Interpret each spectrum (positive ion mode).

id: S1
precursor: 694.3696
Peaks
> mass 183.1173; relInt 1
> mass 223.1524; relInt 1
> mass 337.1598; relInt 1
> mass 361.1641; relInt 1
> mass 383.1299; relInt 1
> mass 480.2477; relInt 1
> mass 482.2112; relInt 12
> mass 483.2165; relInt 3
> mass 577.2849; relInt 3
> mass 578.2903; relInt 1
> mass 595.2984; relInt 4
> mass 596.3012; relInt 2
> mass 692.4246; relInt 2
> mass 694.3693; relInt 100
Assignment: [M+Na]+ of C36H53N3O9, probably palmyramide A, CCCC1OC(=O)C(C(C)C)N=C(O)C(C(C)C)N(C)C(=O)C2CCCN2C(=O)C(Cc2ccccc2)OC(=O)C(C)OC(=O)C1(C)C. (p = 0.73). It comes off at 340 s.
Annotated peaks: 694.3693: C36H53N3NaO9+ precursor; 577.2849: C31H42N2NaO7+; 383.1299: C16H24NaO9+; 183.1173: C14H15+
Ranked candidates for C36H53N3O9 [M+Na]+: palmyramide A, CCCC1OC(=O)C(C(C)C)N=C(O)C(C(C)C)N(C)C(=O)C2CCCN2C(=O)C(Cc2ccccc2)OC(=O)C(C)OC(=O)C1(C)C, p=0.73; something else, p=0.27

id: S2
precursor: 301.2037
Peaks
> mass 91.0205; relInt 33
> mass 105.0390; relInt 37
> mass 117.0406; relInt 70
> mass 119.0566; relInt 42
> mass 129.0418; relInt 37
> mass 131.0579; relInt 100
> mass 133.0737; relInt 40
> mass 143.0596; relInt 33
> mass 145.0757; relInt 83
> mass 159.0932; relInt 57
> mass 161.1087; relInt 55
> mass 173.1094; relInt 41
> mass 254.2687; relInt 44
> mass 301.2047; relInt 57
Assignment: Unknown. It comes off at 292 s.

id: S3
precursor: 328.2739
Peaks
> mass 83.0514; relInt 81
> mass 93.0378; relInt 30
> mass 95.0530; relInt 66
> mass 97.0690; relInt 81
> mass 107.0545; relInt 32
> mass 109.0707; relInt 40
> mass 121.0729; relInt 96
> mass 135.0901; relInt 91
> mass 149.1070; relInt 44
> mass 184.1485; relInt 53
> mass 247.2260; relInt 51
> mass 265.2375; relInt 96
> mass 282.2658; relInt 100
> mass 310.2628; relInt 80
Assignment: Mass differences fit CH2O2 to 282.2658. It comes off at 322 s.

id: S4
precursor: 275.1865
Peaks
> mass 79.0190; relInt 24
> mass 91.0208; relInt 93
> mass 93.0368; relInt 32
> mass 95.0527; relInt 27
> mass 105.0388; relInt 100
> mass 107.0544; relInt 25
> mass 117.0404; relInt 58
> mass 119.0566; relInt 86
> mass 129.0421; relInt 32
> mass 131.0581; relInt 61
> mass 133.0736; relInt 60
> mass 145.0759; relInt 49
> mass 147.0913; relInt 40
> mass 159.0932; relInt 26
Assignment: Unassigned. It comes off at 272 s.

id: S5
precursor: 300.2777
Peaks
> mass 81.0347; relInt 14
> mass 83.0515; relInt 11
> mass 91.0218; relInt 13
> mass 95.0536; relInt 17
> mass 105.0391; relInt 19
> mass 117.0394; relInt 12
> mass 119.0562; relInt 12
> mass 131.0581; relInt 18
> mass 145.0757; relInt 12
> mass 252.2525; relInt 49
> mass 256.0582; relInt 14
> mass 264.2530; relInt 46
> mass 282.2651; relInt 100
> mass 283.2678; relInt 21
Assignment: Mass differences fit H2O to 282.2651, 2 H2O to 264.2530. Fragments with one fitting formula: 81.0347 C5H5O+. It comes off at 282 s.

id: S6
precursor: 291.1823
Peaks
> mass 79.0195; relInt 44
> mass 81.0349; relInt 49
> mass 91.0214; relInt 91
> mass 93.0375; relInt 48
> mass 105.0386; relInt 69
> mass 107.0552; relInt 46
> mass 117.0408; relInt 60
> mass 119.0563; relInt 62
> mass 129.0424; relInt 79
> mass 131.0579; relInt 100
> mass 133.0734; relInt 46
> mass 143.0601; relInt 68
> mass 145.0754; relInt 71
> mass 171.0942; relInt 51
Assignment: Unknown. It comes off at 230 s.

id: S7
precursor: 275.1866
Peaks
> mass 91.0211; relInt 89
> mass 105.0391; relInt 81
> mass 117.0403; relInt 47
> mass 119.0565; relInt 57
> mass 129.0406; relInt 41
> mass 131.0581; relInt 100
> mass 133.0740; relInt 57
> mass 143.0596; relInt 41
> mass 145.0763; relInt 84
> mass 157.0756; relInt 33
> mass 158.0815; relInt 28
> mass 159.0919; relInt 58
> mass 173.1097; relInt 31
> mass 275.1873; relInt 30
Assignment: Not annotated. It comes off at 251 s.

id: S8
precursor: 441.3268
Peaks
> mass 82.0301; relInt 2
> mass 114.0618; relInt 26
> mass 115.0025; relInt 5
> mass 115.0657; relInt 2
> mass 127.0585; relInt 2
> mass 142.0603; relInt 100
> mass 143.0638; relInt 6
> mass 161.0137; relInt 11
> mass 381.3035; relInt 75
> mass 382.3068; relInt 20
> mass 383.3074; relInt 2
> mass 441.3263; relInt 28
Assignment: Mass differences fit C2H4O2 to 381.3035. Fragments with one fitting formula: 115.0025 C4H3O4+. It comes off at 261 s.

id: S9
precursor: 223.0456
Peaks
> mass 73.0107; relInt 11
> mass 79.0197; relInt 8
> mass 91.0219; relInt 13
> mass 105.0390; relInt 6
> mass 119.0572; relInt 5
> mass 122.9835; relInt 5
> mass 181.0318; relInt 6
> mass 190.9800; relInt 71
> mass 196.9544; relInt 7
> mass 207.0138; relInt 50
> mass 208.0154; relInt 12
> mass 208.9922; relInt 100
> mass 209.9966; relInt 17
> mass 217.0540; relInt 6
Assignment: Reads as inorganic or metal-containing ion. A better scan would help confirm this. (p = 0.77). It comes off at 278 s.

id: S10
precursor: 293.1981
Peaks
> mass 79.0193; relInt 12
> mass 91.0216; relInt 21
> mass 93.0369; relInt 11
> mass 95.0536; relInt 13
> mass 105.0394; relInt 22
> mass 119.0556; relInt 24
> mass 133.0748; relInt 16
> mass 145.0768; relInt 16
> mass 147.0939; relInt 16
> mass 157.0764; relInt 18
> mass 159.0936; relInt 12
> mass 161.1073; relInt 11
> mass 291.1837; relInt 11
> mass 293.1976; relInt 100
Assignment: Not annotated. It comes off at 289 s.

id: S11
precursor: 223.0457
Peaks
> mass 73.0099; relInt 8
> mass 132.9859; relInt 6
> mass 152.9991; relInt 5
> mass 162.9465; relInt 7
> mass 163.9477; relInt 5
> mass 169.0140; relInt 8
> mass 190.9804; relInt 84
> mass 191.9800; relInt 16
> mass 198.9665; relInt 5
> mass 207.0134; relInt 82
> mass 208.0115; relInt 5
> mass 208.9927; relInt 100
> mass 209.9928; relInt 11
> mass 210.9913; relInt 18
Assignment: Reads as inorganic or metal-containing ion. A better scan would help confirm this. (p = 0.74). It comes off at 276 s.

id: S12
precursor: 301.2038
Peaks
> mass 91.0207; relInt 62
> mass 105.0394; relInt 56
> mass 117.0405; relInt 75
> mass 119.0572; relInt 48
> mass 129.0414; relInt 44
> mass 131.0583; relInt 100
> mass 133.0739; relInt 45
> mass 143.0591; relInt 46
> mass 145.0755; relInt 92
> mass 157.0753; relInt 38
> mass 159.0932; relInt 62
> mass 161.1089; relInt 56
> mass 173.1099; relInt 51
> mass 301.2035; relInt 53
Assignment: Fragments with one fitting formula: 145.0755 C9H9N2+. It comes off at 294 s.

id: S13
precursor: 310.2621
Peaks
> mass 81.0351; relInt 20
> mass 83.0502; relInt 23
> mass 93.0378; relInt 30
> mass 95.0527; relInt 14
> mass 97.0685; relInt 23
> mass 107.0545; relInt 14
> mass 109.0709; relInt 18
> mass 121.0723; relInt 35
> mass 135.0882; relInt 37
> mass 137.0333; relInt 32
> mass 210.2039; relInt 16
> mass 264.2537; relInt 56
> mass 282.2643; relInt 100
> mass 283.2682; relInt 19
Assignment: Mass differences fit CO to 282.2643, CH2O2 to 264.2537. Fragments with one fitting formula: 83.0502 C5H7O+. It comes off at 332 s.

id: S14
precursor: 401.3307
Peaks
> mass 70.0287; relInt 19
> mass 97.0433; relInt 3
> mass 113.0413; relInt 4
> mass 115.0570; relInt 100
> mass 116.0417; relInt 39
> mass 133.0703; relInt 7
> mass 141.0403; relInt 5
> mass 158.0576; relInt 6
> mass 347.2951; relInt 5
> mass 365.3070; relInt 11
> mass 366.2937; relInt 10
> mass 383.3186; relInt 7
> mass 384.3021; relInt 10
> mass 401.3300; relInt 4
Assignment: Mass differences fit 2 H2O to 365.3070. Fragments with one fitting formula: 70.0287 C3H4NO+. It comes off at 268 s.

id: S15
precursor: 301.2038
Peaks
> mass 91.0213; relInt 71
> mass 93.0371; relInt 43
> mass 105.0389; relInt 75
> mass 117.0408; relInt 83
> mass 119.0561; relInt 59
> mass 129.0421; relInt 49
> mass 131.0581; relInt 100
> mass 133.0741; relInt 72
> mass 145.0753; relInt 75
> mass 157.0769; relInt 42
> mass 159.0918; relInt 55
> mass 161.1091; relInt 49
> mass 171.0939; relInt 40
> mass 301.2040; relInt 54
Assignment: Unknown. It comes off at 297 s.

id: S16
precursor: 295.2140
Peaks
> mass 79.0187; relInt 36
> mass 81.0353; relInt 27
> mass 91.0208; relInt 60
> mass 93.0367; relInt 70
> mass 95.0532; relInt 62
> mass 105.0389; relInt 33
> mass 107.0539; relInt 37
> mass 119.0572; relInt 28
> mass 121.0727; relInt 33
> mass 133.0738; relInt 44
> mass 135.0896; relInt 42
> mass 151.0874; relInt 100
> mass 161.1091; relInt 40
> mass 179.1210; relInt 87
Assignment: Fragments with one fitting formula: 79.0187 C5H3O+. It comes off at 315 s.

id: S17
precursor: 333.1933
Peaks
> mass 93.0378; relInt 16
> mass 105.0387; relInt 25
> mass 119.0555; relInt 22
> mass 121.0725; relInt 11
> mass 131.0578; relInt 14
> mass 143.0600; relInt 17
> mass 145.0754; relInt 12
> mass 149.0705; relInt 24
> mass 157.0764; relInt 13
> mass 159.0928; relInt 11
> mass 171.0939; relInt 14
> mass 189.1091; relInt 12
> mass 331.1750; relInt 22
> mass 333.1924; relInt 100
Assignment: Fragments with one fitting formula: 143.0600 C9H7N2+. It comes off at 240 s.

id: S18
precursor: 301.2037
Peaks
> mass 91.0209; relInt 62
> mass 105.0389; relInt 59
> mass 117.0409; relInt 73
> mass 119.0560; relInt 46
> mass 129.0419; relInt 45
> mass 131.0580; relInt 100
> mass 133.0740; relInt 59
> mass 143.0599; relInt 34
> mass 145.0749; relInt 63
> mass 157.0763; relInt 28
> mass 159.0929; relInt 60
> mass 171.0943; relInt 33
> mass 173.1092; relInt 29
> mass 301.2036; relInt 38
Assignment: Fragments with one fitting formula: 143.0599 C9H7N2+. It comes off at 295 s.

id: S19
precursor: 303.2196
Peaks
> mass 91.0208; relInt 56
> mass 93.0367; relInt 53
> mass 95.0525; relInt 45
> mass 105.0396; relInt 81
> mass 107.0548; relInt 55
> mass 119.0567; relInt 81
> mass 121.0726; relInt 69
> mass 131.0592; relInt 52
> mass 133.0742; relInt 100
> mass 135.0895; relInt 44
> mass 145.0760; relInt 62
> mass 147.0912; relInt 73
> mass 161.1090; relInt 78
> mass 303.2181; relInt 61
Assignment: Fragments with one fitting formula: 147.0912 C9H11N2+. It comes off at 377 s.

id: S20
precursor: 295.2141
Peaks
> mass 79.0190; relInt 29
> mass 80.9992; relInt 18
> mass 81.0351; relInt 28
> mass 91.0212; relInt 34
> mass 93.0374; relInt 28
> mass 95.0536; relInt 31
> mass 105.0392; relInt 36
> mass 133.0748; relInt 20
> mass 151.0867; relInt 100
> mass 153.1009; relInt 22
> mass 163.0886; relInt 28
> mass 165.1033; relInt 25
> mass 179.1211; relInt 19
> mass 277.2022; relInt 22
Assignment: Mass differences fit H2O to 277.2022. Fragments with one fitting formula: 79.0190 C5H3O+. It comes off at 319 s.

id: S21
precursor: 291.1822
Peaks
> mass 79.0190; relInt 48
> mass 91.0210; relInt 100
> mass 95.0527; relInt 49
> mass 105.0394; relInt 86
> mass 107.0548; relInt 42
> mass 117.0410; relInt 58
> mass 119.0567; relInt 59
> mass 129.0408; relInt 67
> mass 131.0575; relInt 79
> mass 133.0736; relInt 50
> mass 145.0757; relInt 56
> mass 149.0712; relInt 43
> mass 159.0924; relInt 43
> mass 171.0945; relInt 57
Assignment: Fragments with one fitting formula: 79.0190 C5H3O+. It comes off at 278 s.

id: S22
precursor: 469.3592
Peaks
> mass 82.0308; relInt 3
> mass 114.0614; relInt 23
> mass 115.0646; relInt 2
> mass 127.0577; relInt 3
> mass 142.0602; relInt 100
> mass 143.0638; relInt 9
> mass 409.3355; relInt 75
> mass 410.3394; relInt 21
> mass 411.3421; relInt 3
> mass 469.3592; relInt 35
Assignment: Mass differences fit C2H4O2 to 409.3355. Fragments with one fitting formula: 142.0602 C5H8N3O2+. It comes off at 305 s.

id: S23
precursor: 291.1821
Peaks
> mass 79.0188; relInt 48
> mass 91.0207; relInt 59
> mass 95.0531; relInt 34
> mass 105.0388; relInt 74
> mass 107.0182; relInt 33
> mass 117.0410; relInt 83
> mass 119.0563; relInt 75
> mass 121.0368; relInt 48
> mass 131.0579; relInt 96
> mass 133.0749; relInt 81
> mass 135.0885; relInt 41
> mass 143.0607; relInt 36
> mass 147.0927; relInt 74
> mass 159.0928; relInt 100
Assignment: Fragments with one fitting formula: 79.0188 C5H3O+. It comes off at 283 s.

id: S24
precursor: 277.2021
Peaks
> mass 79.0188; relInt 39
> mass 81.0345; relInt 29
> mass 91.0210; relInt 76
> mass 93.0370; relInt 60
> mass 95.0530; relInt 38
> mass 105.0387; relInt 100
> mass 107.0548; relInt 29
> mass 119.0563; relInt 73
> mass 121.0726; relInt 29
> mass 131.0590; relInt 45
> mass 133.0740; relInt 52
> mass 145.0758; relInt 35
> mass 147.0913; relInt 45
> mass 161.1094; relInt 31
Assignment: Unassigned. It comes off at 297 s.

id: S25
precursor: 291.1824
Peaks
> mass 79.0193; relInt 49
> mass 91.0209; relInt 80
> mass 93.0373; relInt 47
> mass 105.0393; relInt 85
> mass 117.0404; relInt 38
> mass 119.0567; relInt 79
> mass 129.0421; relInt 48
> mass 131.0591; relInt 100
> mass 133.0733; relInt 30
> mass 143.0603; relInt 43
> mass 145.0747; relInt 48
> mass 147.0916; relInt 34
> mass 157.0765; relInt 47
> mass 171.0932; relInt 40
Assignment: Not annotated. It comes off at 227 s.

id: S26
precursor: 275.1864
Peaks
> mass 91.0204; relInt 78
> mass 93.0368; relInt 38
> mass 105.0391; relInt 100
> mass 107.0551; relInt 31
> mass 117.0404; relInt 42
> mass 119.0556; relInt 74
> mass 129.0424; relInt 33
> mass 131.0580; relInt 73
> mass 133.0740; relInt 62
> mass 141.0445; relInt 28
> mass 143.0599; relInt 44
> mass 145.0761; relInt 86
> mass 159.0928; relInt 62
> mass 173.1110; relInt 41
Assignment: Fragments with one fitting formula: 143.0599 C9H7N2+. It comes off at 248 s.

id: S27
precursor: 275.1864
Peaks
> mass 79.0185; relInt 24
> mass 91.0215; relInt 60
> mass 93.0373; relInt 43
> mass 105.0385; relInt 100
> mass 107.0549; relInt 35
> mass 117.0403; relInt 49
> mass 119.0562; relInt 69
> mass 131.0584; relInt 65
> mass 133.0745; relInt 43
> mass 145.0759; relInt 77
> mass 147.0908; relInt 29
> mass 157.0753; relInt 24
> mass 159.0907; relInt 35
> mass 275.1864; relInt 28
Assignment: Unknown. It comes off at 263 s.

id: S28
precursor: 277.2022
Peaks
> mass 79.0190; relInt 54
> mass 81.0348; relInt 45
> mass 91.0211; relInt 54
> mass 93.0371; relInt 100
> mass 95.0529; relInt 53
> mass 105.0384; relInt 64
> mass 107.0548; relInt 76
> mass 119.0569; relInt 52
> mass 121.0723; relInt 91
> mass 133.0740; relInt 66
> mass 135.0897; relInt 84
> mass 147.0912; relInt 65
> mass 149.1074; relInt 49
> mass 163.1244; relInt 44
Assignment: Fragments with one fitting formula: 147.0912 C9H11N2+. It comes off at 355 s.

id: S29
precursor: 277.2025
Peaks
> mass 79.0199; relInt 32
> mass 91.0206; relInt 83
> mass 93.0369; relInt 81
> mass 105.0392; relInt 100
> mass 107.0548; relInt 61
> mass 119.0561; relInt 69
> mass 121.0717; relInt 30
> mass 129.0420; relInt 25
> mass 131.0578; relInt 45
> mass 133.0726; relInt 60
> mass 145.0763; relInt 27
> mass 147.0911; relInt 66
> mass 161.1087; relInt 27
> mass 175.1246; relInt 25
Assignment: No confident match or formula. It comes off at 295 s.

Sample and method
Species: Rivulariaceae (cyanobacteria)
Mass spectrometer: maXis
Run details: extract: crude extract; method: C18 reversed phase LC-MS/MS, maXis Q-TOF, ESI
Project: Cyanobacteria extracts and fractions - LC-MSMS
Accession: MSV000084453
